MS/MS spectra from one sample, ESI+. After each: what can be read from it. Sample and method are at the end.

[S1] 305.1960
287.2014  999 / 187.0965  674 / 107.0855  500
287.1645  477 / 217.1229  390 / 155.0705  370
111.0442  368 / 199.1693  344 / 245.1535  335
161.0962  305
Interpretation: Ion formula C15H29O6+; adduct and structure open. Another ion of the same compound would help confirm this. Observed at 557 s.
Peak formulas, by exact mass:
107.0855: C8H11+
111.0442: C6H7O2+
155.0705: C8H11O3+
161.0962: C11H13O+
187.0965: C9H15O4+
199.1693: C12H23O2+
217.1229: C14H17O2+ (CH12O4 lost)

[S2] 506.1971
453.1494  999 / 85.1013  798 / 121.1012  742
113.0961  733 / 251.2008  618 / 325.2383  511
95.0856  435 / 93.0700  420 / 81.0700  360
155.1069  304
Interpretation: Low-mass fragments fit 155.1069 C9H15O2+, 121.1012 C9H13+, 113.0961 C7H13O+, 95.0856 C7H11+, 93.0700 C7H9+, 85.1013 C6H13+, 81.0700 C6H9+. Candidate ion formulas, none certain: C32H28NO5+ (score 0.38, explains 94%). Observed at 565 s.

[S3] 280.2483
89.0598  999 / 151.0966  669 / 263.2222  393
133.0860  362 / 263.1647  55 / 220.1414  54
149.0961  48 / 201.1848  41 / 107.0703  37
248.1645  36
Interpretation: Tentatively 2-[2-(2-octoxyethoxy)ethoxy]ethanol, CCCCCCCCOCCOCCOCCO or a related isomer (C14H30O4, [M+NH4]+). Likely class: Organooxygen compounds. Observed at 566 s.
Peak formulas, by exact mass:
151.0966: C6H15O4+
201.1848: C12H25O2+ (C2H9NO2 lost)
263.2222: C14H31O4+ (NH3 lost)
Possible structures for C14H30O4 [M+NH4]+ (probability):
43% 2-[2-(2-octoxyethoxy)ethoxy]ethanol, CCCCCCCCOCCOCCOCCO
57% something else

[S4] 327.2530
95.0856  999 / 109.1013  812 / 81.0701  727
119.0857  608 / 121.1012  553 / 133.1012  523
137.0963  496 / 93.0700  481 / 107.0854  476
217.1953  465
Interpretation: C19H35O4+; most likely C19H34O4 as [M+H]+. No structure assigned. Observed at 571 s.
Peak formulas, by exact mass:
81.0701: C6H9+
93.0700: C7H9+
95.0856: C7H11+
107.0854: C8H11+
109.1013: C8H13+
119.0857: C9H11+
121.1012: C9H13+
133.1012: C10H13+
137.0963: C9H13O+
217.1953: C16H25+

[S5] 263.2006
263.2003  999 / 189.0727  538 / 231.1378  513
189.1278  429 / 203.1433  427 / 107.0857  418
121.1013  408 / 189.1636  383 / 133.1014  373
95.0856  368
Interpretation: Ion formula C17H27O2+; adduct and structure open. Observed at 573 s.
Peak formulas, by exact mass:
95.0856: C7H11+
107.0857: C8H11+
121.1013: C9H13+
133.1014: C10H13+
189.1278: C13H17O+ (C4H10O lost)
189.1636: C14H21+ (C3H6O2 lost)
203.1433: C14H19O+ (C3H8O lost)
263.2003: C17H27O2+ (precursor)

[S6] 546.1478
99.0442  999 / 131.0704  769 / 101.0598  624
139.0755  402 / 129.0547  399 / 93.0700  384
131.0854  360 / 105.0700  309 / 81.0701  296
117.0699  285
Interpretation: Low-mass fragments fit 139.0755 C8H11O2+, 131.0854 C10H11+, 131.0704 C6H11O3+, 129.0547 C6H9O3+, 117.0699 C9H9+, 105.0700 C8H9+, 101.0598 C5H9O2+, 99.0442 C5H7O2+, 93.0700 C7H9+, 81.0701 C6H9+. Observed at 578 s.

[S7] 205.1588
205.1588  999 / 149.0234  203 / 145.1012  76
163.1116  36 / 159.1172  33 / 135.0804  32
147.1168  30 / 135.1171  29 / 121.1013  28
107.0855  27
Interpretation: Ion formula C14H21O+; adduct and structure open. Observed at 587 s.
Peak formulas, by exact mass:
107.0855: C8H11+ (C6H10O lost)
121.1013: C9H13+ (C5H8O lost)
135.0804: C9H11O+ (C5H10 lost)
135.1171: C10H15+ (C4H6O lost)
145.1012: C11H13+ (C3H8O lost)
147.1168: C11H15+ (C3H6O lost)
159.1172: C12H15+ (C2H6O lost)
163.1116: C11H15O+ (C3H6 lost)
205.1588: C14H21O+ (precursor)

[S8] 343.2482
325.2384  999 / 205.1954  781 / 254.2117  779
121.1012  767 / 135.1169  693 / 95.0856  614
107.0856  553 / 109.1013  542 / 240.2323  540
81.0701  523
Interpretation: C19H35O5+; most likely C19H34O5 as [M+H]+. No structure assigned. Observed at 587 s.
Peak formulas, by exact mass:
81.0701: C6H9+
95.0856: C7H11+
107.0856: C8H11+
109.1013: C8H13+
121.1012: C9H13+
135.1169: C10H15+
205.1954: C15H25+
325.2384: C19H33O4+ (H2O lost)

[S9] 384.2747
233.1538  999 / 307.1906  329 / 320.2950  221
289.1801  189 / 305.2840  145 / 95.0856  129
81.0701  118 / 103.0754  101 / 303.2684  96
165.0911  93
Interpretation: C21H38NO5+; most likely C21H34O5 as [M+NH4]+. No structure assigned. Observed at 589 s.

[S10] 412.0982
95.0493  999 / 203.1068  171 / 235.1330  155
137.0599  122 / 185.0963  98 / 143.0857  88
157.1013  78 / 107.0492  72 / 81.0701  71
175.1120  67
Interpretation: Tentative composition C19H23ClNO5S+. Observed at 590 s.
Peak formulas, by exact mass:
81.0701: C6H9+
95.0493: C6H7O+
107.0492: C7H7O+
137.0599: C8H9O2+
143.0857: C11H11+
157.1013: C12H13+
175.1120: C12H15O+
185.0963: C13H13O+
203.1068: C13H15O2+
235.1330: C14H19O3+

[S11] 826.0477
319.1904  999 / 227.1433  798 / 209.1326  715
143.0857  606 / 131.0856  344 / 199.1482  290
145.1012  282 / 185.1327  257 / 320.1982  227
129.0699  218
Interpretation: Low-mass fragments fit 145.1012 C11H13+, 143.0857 C11H11+, 131.0856 C10H11+, 129.0699 C10H9+. Observed at 592 s.

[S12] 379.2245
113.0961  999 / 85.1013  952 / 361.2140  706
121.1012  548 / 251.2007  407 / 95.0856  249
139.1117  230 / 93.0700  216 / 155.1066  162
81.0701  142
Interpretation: Neutral losses: H2O to 361.2140. Candidate ion formulas, none certain: C18H36O6P+ (score 0.73, explains 90%); C23H32NaO3+ (score 0.13, explains 90%). Top candidate: [M+H]+ of C18H35O6P. If C18H36O6P+: fragment formulas: 361.2140 C18H34O5P+, 251.2007 C16H27O2+, 155.1066 C9H15O2+, 139.1117 C9H15O+, 121.1012 C9H13+, 113.0961 C7H13O+, 95.0856 C7H11+, 93.0700 C7H9+, 85.1013 C6H13+, 81.0701 C6H9+. Observed at 599 s.

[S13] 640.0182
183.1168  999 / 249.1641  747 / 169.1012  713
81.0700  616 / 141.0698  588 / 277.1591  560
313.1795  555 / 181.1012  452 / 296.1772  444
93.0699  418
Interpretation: Low-mass fragments fit 169.1012 C13H13+, 141.0698 C11H9+, 93.0699 C7H9+, 81.0700 C6H9+. Observed at 599 s.

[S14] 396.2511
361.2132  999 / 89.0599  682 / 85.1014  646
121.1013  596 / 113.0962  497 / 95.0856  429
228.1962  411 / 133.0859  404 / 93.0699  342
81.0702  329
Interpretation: Neutral losses: H2O + NH3 to 361.2132. Candidate ion formulas, none certain: C18H39NO6P+ (score 0.68, explains 96%). Top candidate: [M+H]+ of C18H38NO6P. If C18H39NO6P+: main product ions: 361.2132 C18H34O5P+, 228.1962 C13H26NO2+, 133.0859 C6H13O3+, 121.1013 C9H13+, 113.0962 C7H13O+, 95.0856 C7H11+, 93.0699 C7H9+, 89.0599 C4H9O2+, 85.1014 C6H13+, 81.0702 C6H9+. Observed at 601 s.

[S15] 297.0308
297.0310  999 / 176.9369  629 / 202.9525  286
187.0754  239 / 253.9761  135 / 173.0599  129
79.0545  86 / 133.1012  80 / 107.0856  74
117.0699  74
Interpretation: Probably not a sample metabolite as such: calcium adduct ion, CaC11H14N2O3Cl+. Observed at 608 s.

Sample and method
Source given for the study: Ocean Environmental Samples
Mass spectrometer: Q Exactive
Study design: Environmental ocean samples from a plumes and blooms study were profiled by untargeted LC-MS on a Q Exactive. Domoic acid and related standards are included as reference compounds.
Method: Q Exactive LC-MS
Project: 220420 PlumesBlooms EnvMetabOrbi
Keywords: Ocean
